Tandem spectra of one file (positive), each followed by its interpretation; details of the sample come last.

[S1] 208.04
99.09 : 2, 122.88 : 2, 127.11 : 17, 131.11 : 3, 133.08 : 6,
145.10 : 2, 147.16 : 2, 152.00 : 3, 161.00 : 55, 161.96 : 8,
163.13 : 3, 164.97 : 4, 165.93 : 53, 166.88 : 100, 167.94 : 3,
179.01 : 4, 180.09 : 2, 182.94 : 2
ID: Likely inorganic or metal-containing ion. A better scan would help confirm this. It comes off at 14.7 min.

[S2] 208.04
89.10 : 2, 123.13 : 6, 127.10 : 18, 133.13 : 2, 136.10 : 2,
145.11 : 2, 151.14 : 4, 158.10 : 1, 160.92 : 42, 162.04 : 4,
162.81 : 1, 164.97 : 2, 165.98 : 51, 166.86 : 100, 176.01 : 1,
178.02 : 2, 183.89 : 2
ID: Likely inorganic or metal-containing ion. It comes off at 14.7 min.

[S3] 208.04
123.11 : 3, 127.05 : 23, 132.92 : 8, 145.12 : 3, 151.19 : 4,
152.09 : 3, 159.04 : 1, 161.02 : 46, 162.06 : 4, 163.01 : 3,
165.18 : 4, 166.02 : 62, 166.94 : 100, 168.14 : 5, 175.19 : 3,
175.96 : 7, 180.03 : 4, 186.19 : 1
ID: Likely inorganic or metal-containing ion. A better scan would help confirm this. It comes off at 14.8 min.

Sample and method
Organism: Thalassiosira pseudonana
MS platform: Thermo Scientific LTQ FT Ultra
Study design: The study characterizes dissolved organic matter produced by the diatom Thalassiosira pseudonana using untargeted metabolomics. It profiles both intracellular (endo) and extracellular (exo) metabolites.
This injection: method: reverse phase LC, LTQ FT Ultra, ESI positive; extract: 90:10 water:acetonitrile
Study: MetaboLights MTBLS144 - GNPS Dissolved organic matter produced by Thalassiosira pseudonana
Tags: Thalassiosira pseudonana
